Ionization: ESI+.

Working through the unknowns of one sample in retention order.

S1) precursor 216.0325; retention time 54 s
55.018	7	C3H3O+ (loss of C5H7NO3S)
72.081	8
84.081	11	C5H10N+ (loss of C3O4S)
84.960	23
86.096	27
129.102	7
132.012	13	C4H6NO2S+ (loss of C4H4O2)
157.026	19
170.027	100	C7H8NO2S+ (loss of CH2O2)
216.033	74	precursor
Tentative composition C8H10NO4S+.
Ranked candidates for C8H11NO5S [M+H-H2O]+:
O=C(O)CCC(=O)N1CSCC1C(=O)O: 0.30
not listed: 0.70

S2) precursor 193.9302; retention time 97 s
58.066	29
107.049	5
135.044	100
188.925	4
Reads as inorganic or metal-containing ion. This scan alone may not settle the call.

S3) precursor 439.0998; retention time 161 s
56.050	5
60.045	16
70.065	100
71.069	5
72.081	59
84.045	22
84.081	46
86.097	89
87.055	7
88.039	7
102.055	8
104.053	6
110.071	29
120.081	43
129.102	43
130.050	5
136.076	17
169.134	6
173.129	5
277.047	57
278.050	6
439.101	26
Mass differences fit C6H10O5 to 277.047. Small ions: 169.134 C9H17N2O+, 136.076 C8H10NO+, 120.081 C8H10N+, 110.071 C5H8N3+, 102.055 C4H8NO2+, 88.039 C3H6NO2+, 87.055 C3H7N2O+, 86.097 C5H12N+, 84.081 C5H10N+, 84.045 C4H6NO+, 72.081 C4H10N+, 70.065 C4H8N+, 60.045 C2H6NO+. Commonly read as 136.076 (tyrosine immonium), 120.081 (phenylalanine immonium), 110.071 (histidine immonium), though other structures fit. Tentative formulas, best first: C19H23N2O6S2+, score 0.20; C18H19N2O11+, score 0.11; C21H20N4O3PS+, score 0.09. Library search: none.

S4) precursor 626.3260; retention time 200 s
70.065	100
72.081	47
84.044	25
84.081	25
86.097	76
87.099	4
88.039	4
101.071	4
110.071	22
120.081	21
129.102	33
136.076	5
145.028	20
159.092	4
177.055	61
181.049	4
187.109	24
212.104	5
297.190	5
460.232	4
Small ions: 120.081 C8H10N+, 110.071 C5H8N3+, 86.097 C5H12N+, 84.081 C5H10N+, 84.044 C4H6NO+, 72.081 C4H10N+, 70.065 C4H8N+. Commonly read as 120.081 (phenylalanine immonium), 110.071 (histidine immonium), 86.097 (leucine or isoleucine immonium), though other structures fit. Tentative formulas, best first: C34H48N3O6S+, score 0.11. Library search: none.

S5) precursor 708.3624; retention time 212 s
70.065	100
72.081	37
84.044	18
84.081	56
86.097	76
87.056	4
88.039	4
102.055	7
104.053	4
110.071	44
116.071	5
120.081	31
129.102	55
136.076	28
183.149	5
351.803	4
Tentative composition C33H51N6O11+. What was isolated is the M+1 isotope of that ion.

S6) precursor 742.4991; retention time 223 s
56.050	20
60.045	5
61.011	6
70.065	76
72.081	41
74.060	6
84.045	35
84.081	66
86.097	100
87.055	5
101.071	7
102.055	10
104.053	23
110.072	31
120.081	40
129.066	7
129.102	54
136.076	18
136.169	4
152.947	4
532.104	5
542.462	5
Small ions: 136.076 C8H10NO+, 129.066 C5H9N2O2+, 120.081 C8H10N+, 110.072 C5H8N3+, 102.055 C4H8NO2+, 101.071 C4H9N2O+, 86.097 C5H12N+, 84.081 C5H10N+, 84.045 C4H6NO+, 74.060 C3H8NO+, 72.081 C4H10N+, 70.065 C4H8N+, 60.045 C2H6NO+, 56.050 C3H6N+. Commonly read as 136.076 (tyrosine immonium), 120.081 (phenylalanine immonium), 110.072 (histidine immonium), though other structures fit. No confident formula. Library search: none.

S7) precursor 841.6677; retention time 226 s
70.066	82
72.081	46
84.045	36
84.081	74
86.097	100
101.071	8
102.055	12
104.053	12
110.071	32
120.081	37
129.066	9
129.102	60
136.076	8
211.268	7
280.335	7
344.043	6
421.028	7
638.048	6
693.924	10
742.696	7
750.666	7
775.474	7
Small ions: 129.102 C6H13N2O+, 129.066 C5H9N2O2+, 120.081 C8H10N+, 110.071 C5H8N3+, 102.055 C4H8NO2+, 101.071 C4H9N2O+, 86.097 C5H12N+, 84.081 C5H10N+, 84.045 C4H6NO+, 72.081 C4H10N+, 70.066 C4H8N+. Commonly read as 120.081 (phenylalanine immonium), 110.071 (histidine immonium), 86.097 (leucine or isoleucine immonium), though other structures fit. No confident formula. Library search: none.

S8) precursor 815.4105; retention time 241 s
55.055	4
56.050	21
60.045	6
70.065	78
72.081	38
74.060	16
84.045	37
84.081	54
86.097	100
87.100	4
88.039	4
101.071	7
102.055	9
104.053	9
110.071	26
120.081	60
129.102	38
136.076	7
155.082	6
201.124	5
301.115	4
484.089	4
Small ions: 155.082 C7H11N2O2+, 136.076 C8H10NO+, 129.102 C6H13N2O+, 120.081 C8H10N+, 110.071 C5H8N3+, 102.055 C4H8NO2+, 101.071 C4H9N2O+, 86.097 C5H12N+, 84.081 C5H10N+, 84.045 C4H6NO+, 74.060 C3H8NO+, 72.081 C4H10N+, 70.065 C4H8N+, 60.045 C2H6NO+, 56.050 C3H6N+. Commonly read as 120.081 (phenylalanine immonium), 110.071 (histidine immonium), 86.097 (leucine or isoleucine immonium), though other structures fit. No confident formula. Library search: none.

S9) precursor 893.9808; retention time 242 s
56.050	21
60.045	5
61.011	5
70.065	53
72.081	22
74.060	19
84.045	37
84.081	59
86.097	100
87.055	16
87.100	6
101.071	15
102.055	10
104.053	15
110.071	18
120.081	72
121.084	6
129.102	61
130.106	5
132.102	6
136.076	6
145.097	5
Small ions: 145.097 C6H13N2O2+, 136.076 C8H10NO+, 132.102 C6H14NO2+, 129.102 C6H13N2O+, 120.081 C8H10N+, 110.071 C5H8N3+, 102.055 C4H8NO2+, 101.071 C4H9N2O+, 87.055 C3H7N2O+, 86.097 C5H12N+, 84.081 C5H10N+, 84.045 C4H6NO+, 74.060 C3H8NO+, 72.081 C4H10N+, 70.065 C4H8N+, 56.050 C3H6N+. Commonly read as 120.081 (phenylalanine immonium), 110.071 (histidine immonium), 86.097 (leucine or isoleucine immonium), though other structures fit. No confident formula. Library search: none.

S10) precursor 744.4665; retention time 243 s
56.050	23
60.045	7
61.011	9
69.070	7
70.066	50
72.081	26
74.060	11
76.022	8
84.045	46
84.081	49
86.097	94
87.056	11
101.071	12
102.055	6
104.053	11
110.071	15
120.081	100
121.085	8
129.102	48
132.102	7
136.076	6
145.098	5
Small ions: 136.076 C8H10NO+, 132.102 C6H14NO2+, 129.102 C6H13N2O+, 120.081 C8H10N+, 110.071 C5H8N3+, 102.055 C4H8NO2+, 101.071 C4H9N2O+, 87.056 C3H7N2O+, 86.097 C5H12N+, 84.081 C5H10N+, 84.045 C4H6NO+, 74.060 C3H8NO+, 72.081 C4H10N+, 70.066 C4H8N+, 69.070 C5H9+, 60.045 C2H6NO+, 56.050 C3H6N+. Commonly read as 120.081 (phenylalanine immonium), 110.071 (histidine immonium), 86.097 (leucine or isoleucine immonium), though other structures fit. No confident formula. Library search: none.

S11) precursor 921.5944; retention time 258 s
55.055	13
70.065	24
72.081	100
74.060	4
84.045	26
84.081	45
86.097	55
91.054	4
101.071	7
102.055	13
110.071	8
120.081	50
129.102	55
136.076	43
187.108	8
Small ions: 136.076 C8H10NO+, 129.102 C6H13N2O+, 120.081 C8H10N+, 110.071 C5H8N3+, 102.055 C4H8NO2+, 101.071 C4H9N2O+, 86.097 C5H12N+, 84.081 C5H10N+, 84.045 C4H6NO+, 72.081 C4H10N+, 70.065 C4H8N+, 55.055 C4H7+. Commonly read as 136.076 (tyrosine immonium), 120.081 (phenylalanine immonium), 86.097 (leucine or isoleucine immonium), though other structures fit. No confident formula. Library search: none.

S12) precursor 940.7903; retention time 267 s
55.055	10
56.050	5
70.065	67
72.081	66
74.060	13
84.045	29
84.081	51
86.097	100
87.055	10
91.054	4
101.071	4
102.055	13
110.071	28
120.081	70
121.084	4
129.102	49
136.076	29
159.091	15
Small ions: 159.091 C10H11N2+, 136.076 C8H10NO+, 129.102 C6H13N2O+, 120.081 C8H10N+, 110.071 C5H8N3+, 102.055 C4H8NO2+, 87.055 C3H7N2O+, 86.097 C5H12N+, 84.081 C5H10N+, 84.045 C4H6NO+, 74.060 C3H8NO+, 72.081 C4H10N+, 70.065 C4H8N+, 55.055 C4H7+. Commonly read as 136.076 (tyrosine immonium), 120.081 (phenylalanine immonium), 110.071 (histidine immonium), though other structures fit. No confident formula. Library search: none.

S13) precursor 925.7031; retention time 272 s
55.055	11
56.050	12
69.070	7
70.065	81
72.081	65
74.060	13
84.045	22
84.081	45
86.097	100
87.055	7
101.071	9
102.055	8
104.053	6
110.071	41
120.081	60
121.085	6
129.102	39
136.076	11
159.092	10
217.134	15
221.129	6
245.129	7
Small ions: 159.092 C10H11N2+, 136.076 C8H10NO+, 129.102 C6H13N2O+, 120.081 C8H10N+, 110.071 C5H8N3+, 102.055 C4H8NO2+, 101.071 C4H9N2O+, 87.055 C3H7N2O+, 86.097 C5H12N+, 84.081 C5H10N+, 84.045 C4H6NO+, 74.060 C3H8NO+, 72.081 C4H10N+, 70.065 C4H8N+, 69.070 C5H9+, 56.050 C3H6N+, 55.055 C4H7+. Commonly read as 120.081 (phenylalanine immonium), 110.071 (histidine immonium), 86.097 (leucine or isoleucine immonium), though other structures fit. No confident formula. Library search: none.

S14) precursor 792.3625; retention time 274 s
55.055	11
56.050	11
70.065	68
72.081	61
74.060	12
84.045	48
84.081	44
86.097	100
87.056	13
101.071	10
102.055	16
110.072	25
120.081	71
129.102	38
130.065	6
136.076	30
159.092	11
Small ions: 159.092 C10H11N2+, 136.076 C8H10NO+, 130.065 C9H8N+, 129.102 C6H13N2O+, 120.081 C8H10N+, 102.055 C4H8NO2+, 101.071 C4H9N2O+, 87.056 C3H7N2O+, 86.097 C5H12N+, 84.081 C5H10N+, 84.045 C4H6NO+, 74.060 C3H8NO+, 72.081 C4H10N+, 70.065 C4H8N+, 56.050 C3H6N+, 55.055 C4H7+. Commonly read as 136.076 (tyrosine immonium), 120.081 (phenylalanine immonium), 86.097 (leucine or isoleucine immonium), though other structures fit. No confident formula. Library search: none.

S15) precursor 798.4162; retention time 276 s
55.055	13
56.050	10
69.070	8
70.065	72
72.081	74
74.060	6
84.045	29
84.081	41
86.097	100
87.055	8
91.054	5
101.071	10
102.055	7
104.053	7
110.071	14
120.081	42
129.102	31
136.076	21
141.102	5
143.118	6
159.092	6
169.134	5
Small ions: 169.134 C9H17N2O+, 159.092 C10H11N2+, 143.118 C7H15N2O+, 136.076 C8H10NO+, 129.102 C6H13N2O+, 120.081 C8H10N+, 110.071 C5H8N3+, 102.055 C4H8NO2+, 101.071 C4H9N2O+, 91.054 C7H7+, 87.055 C3H7N2O+, 86.097 C5H12N+, 84.081 C5H10N+, 84.045 C4H6NO+, 74.060 C3H8NO+, 72.081 C4H10N+, 70.065 C4H8N+, 69.070 C5H9+, 56.050 C3H6N+, 55.055 C4H7+. Commonly read as 136.076 (tyrosine immonium), 120.081 (phenylalanine immonium), 86.097 (leucine or isoleucine immonium), though other structures fit. No confident formula. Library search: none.

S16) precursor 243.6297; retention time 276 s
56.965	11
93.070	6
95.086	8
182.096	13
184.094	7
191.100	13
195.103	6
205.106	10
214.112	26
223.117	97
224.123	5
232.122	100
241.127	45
No confident formula. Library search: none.

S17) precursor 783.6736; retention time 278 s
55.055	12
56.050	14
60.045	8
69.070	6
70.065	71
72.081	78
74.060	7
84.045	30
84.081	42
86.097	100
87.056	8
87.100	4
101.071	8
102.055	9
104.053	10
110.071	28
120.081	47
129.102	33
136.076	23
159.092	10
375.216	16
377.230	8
Small ions: 159.092 C10H11N2+, 136.076 C8H10NO+, 129.102 C6H13N2O+, 120.081 C8H10N+, 110.071 C5H8N3+, 102.055 C4H8NO2+, 101.071 C4H9N2O+, 87.056 C3H7N2O+, 86.097 C5H12N+, 84.081 C5H10N+, 84.045 C4H6NO+, 74.060 C3H8NO+, 72.081 C4H10N+, 70.065 C4H8N+, 69.070 C5H9+, 60.045 C2H6NO+, 56.050 C3H6N+, 55.055 C4H7+. Commonly read as 136.076 (tyrosine immonium), 120.081 (phenylalanine immonium), 110.071 (histidine immonium), though other structures fit. No confident formula. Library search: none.

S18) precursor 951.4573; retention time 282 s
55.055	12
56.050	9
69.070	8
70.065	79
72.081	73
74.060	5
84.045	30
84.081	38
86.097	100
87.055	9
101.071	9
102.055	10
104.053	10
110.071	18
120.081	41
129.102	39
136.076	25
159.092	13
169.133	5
Small ions: 159.092 C10H11N2+, 136.076 C8H10NO+, 129.102 C6H13N2O+, 120.081 C8H10N+, 110.071 C5H8N3+, 102.055 C4H8NO2+, 101.071 C4H9N2O+, 87.055 C3H7N2O+, 86.097 C5H12N+, 84.081 C5H10N+, 84.045 C4H6NO+, 72.081 C4H10N+, 70.065 C4H8N+, 69.070 C5H9+, 56.050 C3H6N+, 55.055 C4H7+. Commonly read as 136.076 (tyrosine immonium), 120.081 (phenylalanine immonium), 110.071 (histidine immonium), though other structures fit. No confident formula. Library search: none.

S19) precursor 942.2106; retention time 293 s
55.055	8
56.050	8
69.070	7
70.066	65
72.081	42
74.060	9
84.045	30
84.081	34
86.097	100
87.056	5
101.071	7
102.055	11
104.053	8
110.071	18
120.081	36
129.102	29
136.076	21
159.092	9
Small ions: 159.092 C10H11N2+, 136.076 C8H10NO+, 129.102 C6H13N2O+, 120.081 C8H10N+, 110.071 C5H8N3+, 102.055 C4H8NO2+, 101.071 C4H9N2O+, 87.056 C3H7N2O+, 86.097 C5H12N+, 84.081 C5H10N+, 84.045 C4H6NO+, 74.060 C3H8NO+, 72.081 C4H10N+, 70.066 C4H8N+, 69.070 C5H9+, 56.050 C3H6N+, 55.055 C4H7+. Commonly read as 136.076 (tyrosine immonium), 120.081 (phenylalanine immonium), 110.071 (histidine immonium), though other structures fit. No confident formula. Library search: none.

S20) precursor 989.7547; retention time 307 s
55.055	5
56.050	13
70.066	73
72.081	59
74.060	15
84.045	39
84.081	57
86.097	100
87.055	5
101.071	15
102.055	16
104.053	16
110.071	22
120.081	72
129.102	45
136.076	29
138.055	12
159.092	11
Small ions: 159.092 C10H11N2+, 138.055 C7H8NO2+, 136.076 C8H10NO+, 129.102 C6H13N2O+, 120.081 C8H10N+, 110.071 C5H8N3+, 102.055 C4H8NO2+, 101.071 C4H9N2O+, 86.097 C5H12N+, 84.081 C5H10N+, 84.045 C4H6NO+, 74.060 C3H8NO+, 72.081 C4H10N+, 70.066 C4H8N+, 56.050 C3H6N+. Commonly read as 136.076 (tyrosine immonium), 120.081 (phenylalanine immonium), 110.071 (histidine immonium), though other structures fit. No confident formula. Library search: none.

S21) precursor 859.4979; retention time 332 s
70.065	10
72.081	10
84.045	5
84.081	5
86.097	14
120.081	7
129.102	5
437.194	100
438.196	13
Small ions: 120.081 C8H10N+, 86.097 C5H12N+, 84.045 C4H6NO+, 72.081 C4H10N+, 70.065 C4H8N+. No confident formula. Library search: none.

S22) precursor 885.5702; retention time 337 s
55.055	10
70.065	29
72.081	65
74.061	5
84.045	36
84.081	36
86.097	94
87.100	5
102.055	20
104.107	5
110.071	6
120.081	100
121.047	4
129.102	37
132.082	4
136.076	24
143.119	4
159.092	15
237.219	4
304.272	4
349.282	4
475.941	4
Small ions: 159.092 C10H11N2+, 136.076 C8H10NO+, 120.081 C8H10N+, 110.071 C5H8N3+, 102.055 C4H8NO2+, 86.097 C5H12N+, 84.081 C5H10N+, 84.045 C4H6NO+, 74.061 C3H8NO+, 72.081 C4H10N+, 70.065 C4H8N+, 55.055 C4H7+. Commonly read as 136.076 (tyrosine immonium), 120.081 (phenylalanine immonium), 86.097 (leucine or isoleucine immonium), though other structures fit. No confident formula. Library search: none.

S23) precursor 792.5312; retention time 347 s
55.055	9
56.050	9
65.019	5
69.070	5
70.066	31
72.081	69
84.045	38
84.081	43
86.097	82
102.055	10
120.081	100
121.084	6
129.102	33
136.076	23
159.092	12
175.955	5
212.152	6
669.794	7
Small ions: 159.092 C10H11N2+, 136.076 C8H10NO+, 129.102 C6H13N2O+, 120.081 C8H10N+, 102.055 C4H8NO2+, 86.097 C5H12N+, 84.081 C5H10N+, 84.045 C4H6NO+, 72.081 C4H10N+, 70.066 C4H8N+, 56.050 C3H6N+, 55.055 C4H7+. Commonly read as 136.076 (tyrosine immonium), 120.081 (phenylalanine immonium), 86.097 (leucine or isoleucine immonium), though other structures fit. No confident formula. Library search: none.

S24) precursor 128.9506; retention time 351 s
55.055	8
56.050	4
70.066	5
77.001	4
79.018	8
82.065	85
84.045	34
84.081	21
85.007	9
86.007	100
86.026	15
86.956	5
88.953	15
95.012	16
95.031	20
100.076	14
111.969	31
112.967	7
No confident formula. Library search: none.
